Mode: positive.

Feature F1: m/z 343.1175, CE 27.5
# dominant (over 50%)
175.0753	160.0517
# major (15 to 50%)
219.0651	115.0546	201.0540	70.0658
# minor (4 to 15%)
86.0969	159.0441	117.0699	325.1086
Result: By mass alone: 117.0699 C9H9+, 115.0546 C9H7+, 86.0969 C5H12N+, 70.0658 C4H8N+.

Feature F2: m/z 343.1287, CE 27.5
# dominant (over 50%)
281.1281	146.0601 [C9H8NO+ (C9H11NO4 lost)]	148.0755 [C9H10NO+ (C9H9NO4 lost)]
# major (15 to 50%)
93.0704 [C7H9+]	299.1391 [C17H19N2O3+ (CO2 lost)]	71.0135 [C3H3O2+]	120.0808 [C8H10N+]	107.0494 [C7H7O+]	229.1330	283.1075 [C16H15N2O3+ (C2H4O2 lost)]
Result: Likely formula C18H18N2O5 ([M+H]+, ion C18H19N2O5+). Confidence 0.84.

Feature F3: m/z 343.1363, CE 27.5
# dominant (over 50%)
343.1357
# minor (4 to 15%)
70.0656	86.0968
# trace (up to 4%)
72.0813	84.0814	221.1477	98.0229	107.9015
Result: By mass alone: 86.0968 C5H12N+, 84.0814 C5H10N+, 72.0813 C4H10N+, 70.0656 C4H8N+.

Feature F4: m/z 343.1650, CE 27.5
# dominant (over 50%)
224.1068 [C15H14NO+ (C4H9NO3 lost)]	284.1277
# major (15 to 50%)
107.0493 [C7H7O+]	130.0652 [C9H8N+]	121.0650 [C8H9O+]	343.1648 [C19H23N2O4+ (precursor)]
# minor (4 to 15%)
283.1447 [C17H19N2O2+ (C2H4O2 lost)]	179.0854 [C14H11+ (C5H12N2O4 lost)]	91.0547 [C7H7+]	326.1384
Result: Likely formula C19H22N2O4 ([M+H]+, ion C19H23N2O4+). Confidence 0.83.

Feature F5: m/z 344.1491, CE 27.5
# dominant (over 50%)
326.1384	308.1277	280.1334 [C18H18NO2+ (CH2O2 + H2O lost)]	107.0499 [C7H7O+]	85.0292 [C4H5O2+]
# major (15 to 50%)
344.1517 [C19H22NO5+ (precursor)]	104.9927	305.3601	161.2034	78.0467 [C6H6+•]
Result: Ion formula C19H22NO5+; adduct and structure open. Confidence 0.98.
Possible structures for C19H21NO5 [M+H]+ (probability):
- Tersone F, CC1=C(C)C(=O)C(C)(C2(O)C(=O)NC(C(O)c3ccccc3)C2=O)C1, p=0.32
- not listed, p=0.68

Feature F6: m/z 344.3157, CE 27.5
# dominant (over 50%)
106.0866 [C4H12NO2+]	88.0762 [C4H10NO+]
# major (15 to 50%)
70.0659 [C4H8N+]
# minor (4 to 15%)
344.3147 [C20H42NO3+ (precursor)]	283.2627	57.0707 [C4H9+]
Result: Likely N,N-bis(2-hydroxyethyl)hexadecanamide, CCCCCCCCCCCCCCCC(=O)N(CCO)CCO or a close isomer (C20H41NO3, [M+H]+). Confidence 0.76.
Possible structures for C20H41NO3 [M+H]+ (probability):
- N,N-bis(2-hydroxyethyl)hexadecanamide, CCCCCCCCCCCCCCCC(=O)N(CCO)CCO, p=0.76
- not listed, p=0.24

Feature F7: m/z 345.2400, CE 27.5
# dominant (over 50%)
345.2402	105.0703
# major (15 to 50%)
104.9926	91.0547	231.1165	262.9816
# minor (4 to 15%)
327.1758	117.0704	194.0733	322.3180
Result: By mass alone: 117.0704 C9H9+, 105.0703 C8H9+, 91.0547 C7H7+.

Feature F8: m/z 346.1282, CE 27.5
# dominant (over 50%)
282.1121	328.1180 [C18H18NO5+ (H2O lost)]	107.0495 [C7H7O+]	236.1068 [C16H14NO+ (C2H6O5 lost)]
# major (15 to 50%)
121.0652 [C8H9O+]	264.1021 [C17H14NO2+ (CH6O4 lost)]	160.0755 [C10H10NO+ (C8H10O5 lost)]	188.0706 [C11H10NO2+ (C7H10O4 lost)]	119.0491 [C8H7O+]	239.0940 [C15H13NO2+•]
Result: Likely formula C18H19NO6 ([M+H]+, ion C18H20NO6+). Confidence 0.99.

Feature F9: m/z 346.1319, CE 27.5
# dominant (over 50%)
161.0964 [C11H13O+ (C4H11NO5S lost)]	119.0857 [C9H11+]	86.0971 [C5H12N+]	122.0270 [C3H8NO2S+]	91.0547 [C7H7+]	189.0912 [C12H13O2+ (C3H11NO4S lost)]
# major (15 to 50%)
105.0703 [C8H9+]	147.0807 [C10H11O+ (C5H13NO5S lost)]	207.1024 [C12H15O3+ (C3H9NO3S lost)]	84.0816 [C5H10N+]
Result: Likely formula C15H23NO6S ([M+H]+, ion C15H24NO6S+). Confidence 0.74.

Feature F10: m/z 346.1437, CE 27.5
# dominant (over 50%)
346.1435 [C22H20NO3+ (precursor)]
# major (15 to 50%)
121.0649 [C8H9O+]	107.0495 [C7H7O+]	222.0914 [C15H12NO+ (C7H8O2 lost)]
# minor (4 to 15%)
234.0903	252.1011	206.0963 [C15H12N+ (C7H8O3 lost)]	93.0703 [C7H9+]	194.0957	123.0442 [C7H7O2+]
Result: Likely formula C22H19NO3 ([M+H]+, ion C22H20NO3+). Confidence 0.71.

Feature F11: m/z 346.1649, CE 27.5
# dominant (over 50%)
70.0658 [C4H8N+]
Result: Best ion formula, uncertain: C19H24NO5+. Confidence 0.85.

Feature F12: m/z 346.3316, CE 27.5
# dominant (over 50%)
346.3313 [C20H44NO3+ (precursor)]
# major (15 to 50%)
132.1020 [C6H14NO2+]	70.0658 [C4H8N+]	88.0762 [C4H10NO+]	150.1125 [C6H16NO3+ (C14H28 lost)]
# minor (4 to 15%)
57.0707 [C4H9+]	302.3049	114.0917 [C6H12NO+]	71.0862 [C5H11+]
# trace (up to 4%)
106.0868 [C4H12NO2+]
Result: Tentatively tris(2-hydroxyethyl)-tetradecylazanium, CCCCCCCCCCCCCC[N+](CCO)(CCO)CCO or a related isomer (C20H44NO3, [M]+). Confidence 0.53.
Possible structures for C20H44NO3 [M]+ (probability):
- tris(2-hydroxyethyl)-tetradecylazanium, CCCCCCCCCCCCCC[N+](CCO)(CCO)CCO, p=0.53
- not listed, p=0.47

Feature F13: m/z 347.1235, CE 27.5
# dominant (over 50%)
347.1237 [C17H19N2O6+ (precursor)]	329.1132 [C17H17N2O5+ (H2O lost)]
# major (15 to 50%)
311.1021	283.1078 [C16H15N2O3+ (CH2O2 + H2O lost)]
# minor (4 to 15%)
255.0749 [C11H13NO6+•]	269.0918	227.0816 [C13H11N2O2+ (C4H8O4 lost)]	213.1023 [C13H13N2O+ (C4H6O5 lost)]	199.0869 [C12H11N2O+ (C5H8O5 lost)]	273.0864
Result: Likely formula C17H18N2O6 ([M+H]+, ion C17H19N2O6+). Confidence 0.86.
Possible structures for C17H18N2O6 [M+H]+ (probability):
- O=Cc1cc(CCC(=O)O)c(Cc2[nH]c(C=O)cc2CCC(=O)O)[nH]1, p=0.20
- not listed, p=0.80

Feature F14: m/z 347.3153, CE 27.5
# dominant (over 50%)
57.0707 [C4H9+]	71.0863 [C5H11+]
# major (15 to 50%)
85.1017 [C6H13+]	59.0498 [C3H7O+]
# minor (4 to 15%)
269.9498	274.9702	60.9126
Result: Tentatively 2-[2-(2-tetradecoxyethoxy)ethoxy]ethanol, CCCCCCCCCCCCCCOCCOCCOCCO or a related isomer (C20H42O4, [M+H]+). Confidence 0.54.
Possible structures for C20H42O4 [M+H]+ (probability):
- 2-[2-(2-tetradecoxyethoxy)ethoxy]ethanol, CCCCCCCCCCCCCCOCCOCCOCCO, p=0.54
- CC(C)CCCCCCCCCCCOCCOCCOCCO (in silico), p=0.03
- not listed, p=0.43

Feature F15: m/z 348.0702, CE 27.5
# dominant (over 50%)
136.0618 [C5H6N5+ protonated adenine]
# minor (4 to 15%)
85.0289 [C4H5O2+]	348.0690 [C10H15N5O7P+ (precursor)]
Result: Likely adenosine 5'-monophosphate, Nc1ncnc2c1ncn2C1OC(COP(=O)(O)O)C(O)C1O (C10H14N5O7P, [M+H]+). Confidence 0.78.
Possible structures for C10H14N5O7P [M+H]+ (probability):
- adenosine 5'-monophosphate, Nc1ncnc2c1ncn2C1OC(COP(=O)(O)O)C(O)C1O, p=0.78
- 2'-Adenylic acid, Nc1ncnc2c1ncn2C1OC(CO)C(O)C1OP(=O)(O)O, p=0.05
- 3'-AMP, Nc1ncnc2c1ncn2C1OC(CO)C(OP(=O)(O)O)C1O, p=0.04
- 7-(5-O-phosphono-ribofuranosyl)-7H-purin-2-amine, N=c1nc2ncn(C3OC(COP(=O)(O)O)C(O)C3O)c2c[nH]1, p=0.03
- not listed, p=0.10

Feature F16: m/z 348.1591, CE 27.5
# dominant (over 50%)
121.0650 [C8H9O+]	348.1589 [C22H22NO3+ (precursor)]
# major (15 to 50%)
144.0808 [C10H10N+]	107.0494 [C7H7O+]	91.0547 [C7H7+]	93.0703 [C7H9+]	118.0655 [C8H8N+]	254.1176 [C16H16NO2+ (C6H6O lost)]
# minor (4 to 15%)
103.0545 [C8H7+]	132.0811 [C9H10N+]
Result: Likely formula C22H21NO3 ([M+H]+, ion C22H22NO3+). Confidence 0.87.

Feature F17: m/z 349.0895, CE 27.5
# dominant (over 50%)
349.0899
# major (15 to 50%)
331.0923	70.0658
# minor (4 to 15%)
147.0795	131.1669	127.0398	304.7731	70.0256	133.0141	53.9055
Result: By mass alone: 127.0398 C6H7O3+, 70.0658 C4H8N+.

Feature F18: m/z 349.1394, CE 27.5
# dominant (over 50%)
349.1391 [C17H21N2O6+ (precursor)]	243.1124
# major (15 to 50%)
215.1179 [C13H15N2O+ (C4H6O5 lost)]	331.1277	198.0917 [C13H12NO+ (C4H9NO5 lost)]	148.0755 [C9H10NO+]
# minor (4 to 15%)
70.0660 [C4H8N+]	330.1139	271.1088 [C15H15N2O3+ (C2H6O3 lost)]	226.0871 [C14H12NO2+ (C3H9NO4 lost)]
Result: Likely formula C17H20N2O6 ([M+H]+, ion C17H21N2O6+). Confidence 0.76.

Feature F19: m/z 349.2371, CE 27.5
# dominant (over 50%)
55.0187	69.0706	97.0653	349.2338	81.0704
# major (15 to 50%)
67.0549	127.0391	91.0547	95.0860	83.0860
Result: By mass alone: 127.0391 C6H7O3+, 97.0653 C6H9O+, 95.0860 C7H11+, 91.0547 C7H7+, 83.0860 C6H11+, 81.0704 C6H9+, 67.0549 C5H7+.

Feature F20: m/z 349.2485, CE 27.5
# dominant (over 50%)
349.2481 [C20H33N2O3+ (precursor)]	149.0597 [C9H9O2+]
# major (15 to 50%)
131.0492 [C9H7O+]	147.0439 [C9H7O2+]	163.0757 [C10H11O2+ (C10H22N2O lost)]	145.0648 [C10H9O+]	137.0599 [C8H9O2+]
# minor (4 to 15%)
103.0546 [C8H7+]	166.0862 [C9H12NO2+ (C11H21NO lost)]	157.0646 [C11H9O+ (C9H24N2O2 lost)]
Result: Likely formula C20H32N2O3 ([M+H]+, ion C20H33N2O3+). Confidence 0.82.

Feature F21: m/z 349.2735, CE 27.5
# dominant (over 50%)
349.2738 [C22H37O3+ (precursor)]	179.1434 [C12H19O+ (C10H18O2 lost)]	123.0807 [C8H11O+]
# major (15 to 50%)
95.0860 [C7H11+]	69.0706 [C5H9+]	119.0858 [C9H11+]	81.0701 [C6H9+]	109.0648 [C7H9O+]	167.1532
# minor (4 to 15%)
190.0051
Result: Tentatively 12,15-Epoxy-13,14-dimethyleicosa-10,12,14-trienoic acid, CCCCCc1oc(C=CCCCCCCCCC(=O)O)c(C)c1C or a related isomer (C22H36O3, [M+H]+). Confidence 0.50.
Possible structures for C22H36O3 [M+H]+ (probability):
- 12,15-Epoxy-13,14-dimethyleicosa-10,12,14-trienoic acid, CCCCCc1oc(C=CCCCCCCCCC(=O)O)c(C)c1C, p=0.50
- not listed, p=0.50

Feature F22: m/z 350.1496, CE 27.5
# dominant (over 50%)
60.0452 [C2H6NO+]	332.1390
# major (15 to 50%)
81.0454 [C4H5N2+]	225.0898 [C13H11N3O+•]	332.2784
# minor (4 to 15%)
81.0704 [C6H9+]	304.1433	67.0549 [C5H7+]	95.0862 [C7H11+]	83.0608 [C4H7N2+]
Result: Likely formula C20H19N3O3 ([M+H]+, ion C20H20N3O3+). Confidence 0.74.

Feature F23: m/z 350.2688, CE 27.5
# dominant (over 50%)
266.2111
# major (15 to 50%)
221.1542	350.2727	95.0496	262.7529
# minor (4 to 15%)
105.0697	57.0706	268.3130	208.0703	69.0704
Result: Ion formula C21H36NO3+; adduct and structure open.

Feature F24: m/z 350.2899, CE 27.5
# dominant (over 50%)
350.2899 [C18H40NO5+ (precursor)]
# major (15 to 50%)
70.0658 [C4H8N+]	244.2270 [C14H30NO2+ (C4H10O3 lost)]	288.2526
# minor (4 to 15%)
132.1023 [C6H14NO2+]	86.0971 [C5H12N+]	57.0706 [C4H9+]	146.1177 [C7H16NO2+]	156.1743 [C10H22N+ (C8H18O5 lost)]	164.0711
Result: Likely formula C18H39NO5 ([M+H]+, ion C18H40NO5+). Confidence 0.87.
Possible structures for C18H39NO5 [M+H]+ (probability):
- CCCCCCCCN(CCOCCO)CCOCCOCCO (in silico), p=0.13
- not listed, p=0.87

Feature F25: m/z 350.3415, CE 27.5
# dominant (over 50%)
88.1126 [C5H14N+]
# major (15 to 50%)
71.0863 [C5H11+]	350.3414 [C23H44NO+ (precursor)]	69.0705 [C5H9+]	55.0550 [C4H7+]	81.0705 [C6H9+]
# minor (4 to 15%)
83.0860 [C6H11+]	67.0549 [C5H7+]	95.0858 [C7H11+]	268.2619
Result: Likely amylamine-C18:2, CCCCCC=CCC=CCCCCCCCC(=O)NCCCCC or a close isomer (C23H43NO, [M+H]+). Confidence 0.88.
Possible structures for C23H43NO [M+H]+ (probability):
- amylamine-C18:2, CCCCCC=CCC=CCCCCCCCC(=O)NCCCCC, p=0.36
- not listed, p=0.64

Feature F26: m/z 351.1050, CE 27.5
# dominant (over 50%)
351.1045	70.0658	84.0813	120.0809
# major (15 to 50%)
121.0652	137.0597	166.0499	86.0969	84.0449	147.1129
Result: Candidate ion formulas, none certain: C13H15N6O6+ (score 0.10, explains 83%). By mass alone: 166.0499 C8H8NO3+, 147.1129 C6H15N2O2+, 121.0652 C8H9O+, 120.0809 C8H10N+, 86.0969 C5H12N+, 84.0813 C5H10N+, 84.0449 C4H6NO+, 70.0658 C4H8N+.

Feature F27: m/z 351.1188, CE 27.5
# dominant (over 50%)
256.0602 [C14H10NO4+ (C2H9NO3 lost)]	298.0706
# major (15 to 50%)
316.0810	334.0921 [C16H16NO7+ (NH3 lost)]	200.0704 [C12H10NO2+ (C4H9NO5 lost)]	228.0653 [C13H10NO3+ (C3H9NO4 lost)]
# minor (4 to 15%)
144.0810 [C10H10N+]	214.0866 [C13H12NO2+ (C3H7NO5 lost)]	270.0746	242.0801
Result: Likely formula C16H18N2O7 ([M+H]+, ion C16H19N2O7+). Confidence 0.82.

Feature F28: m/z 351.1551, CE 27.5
# dominant (over 50%)
194.0811 [C10H12NO3+ (C7H11NO3 lost)]	148.0756 [C9H10NO+]	166.0862 [C9H12NO2+ (C8H11NO4 lost)]
# major (15 to 50%)
134.0603 [C8H8NO+]	287.1386
# minor (4 to 15%)
106.0656 [C7H8N+]	176.0706 [C10H10NO2+ (C7H13NO4 lost)]	132.0808 [C9H10N+]	315.1337	70.0658 [C4H8N+]
Result: Likely formula C17H22N2O6 ([M+H]+, ion C17H23N2O6+). Confidence 0.73.

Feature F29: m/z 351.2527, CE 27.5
# dominant (over 50%)
81.0705 [C6H9+]	67.0550 [C5H7+]	95.0861 [C7H11+]
# major (15 to 50%)
109.1015 [C8H13+]	93.0705 [C7H9+]	351.2513 [C21H35O4+ (precursor)]	107.0859 [C8H11+]	79.0548 [C6H7+]
# minor (4 to 15%)
91.0548 [C7H7+]	333.2423 [C21H33O3+ (H2O lost)]
Result: Tentatively the lipid MG 18:3;O (C21H36O5, [M+H-H2O]+). Confidence 0.62.

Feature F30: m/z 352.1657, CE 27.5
# dominant (over 50%)
306.1597
# major (15 to 50%)
352.1651 [C20H22N3O3+ (precursor)]	83.0610 [C4H7N2+]	121.0650 [C8H9O+]	69.0455 [C3H5N2+]
# minor (4 to 15%)
144.0806 [C10H10N+]	95.0609 [C5H7N2+]	199.1101	107.0493 [C7H7O+]	82.0532
Result: Likely formula C20H21N3O3 ([M+H]+, ion C20H22N3O3+). Confidence 0.98.

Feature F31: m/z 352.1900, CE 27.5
# dominant (over 50%)
107.0494 [C7H7O+]	121.0650 [C8H9O+]	352.1909 [C22H26NO3+ (precursor)]
# major (15 to 50%)
126.0916 [C7H12NO+]	93.0702 [C7H9+]	91.0547 [C7H7+]
# minor (4 to 15%)
138.0913 [C8H12NO+]	108.0809 [C7H10N+]	70.0657 [C4H8N+]	120.0808 [C8H10N+]
Result: Best ion formula, uncertain: C22H26NO3+. Confidence 0.81.

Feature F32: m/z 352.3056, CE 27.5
# dominant (over 50%)
89.0603	72.0816	335.2803 [C18H39O5+ (NH3 lost)]	295.9407	71.0863 [C5H11+]
# major (15 to 50%)
97.9556	70.0882
Result: Best ion formula, uncertain: C18H42NO5+. Confidence 0.74.

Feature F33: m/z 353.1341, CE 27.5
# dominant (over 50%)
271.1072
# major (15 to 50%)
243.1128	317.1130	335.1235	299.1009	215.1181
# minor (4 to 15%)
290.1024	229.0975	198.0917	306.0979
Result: Likely formula C16H20N2O7 ([M+H]+, ion C16H21N2O7+).

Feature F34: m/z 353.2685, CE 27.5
# dominant (over 50%)
81.0705 [C6H9+]	67.0550 [C5H7+]	95.0859 [C7H11+]	261.2213 [C18H29O+ (C3H8O3 lost)]	93.0703 [C7H9+]
# major (15 to 50%)
107.0858 [C8H11+]	79.0547 [C6H7+]	121.1015 [C9H13+]	109.1013 [C8H13+]	135.1170 [C10H15+]
Result: Tentatively the lipid MG 18:3 (C21H36O4, [M+H]+). Confidence 0.57.

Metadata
Organism listed for the study: Marchantia polymorpha
Mass spectrometer: Q Exactive
Dataset: Reference metabolome of Marchantia polymorpha, several tissues, redundant spectra removed
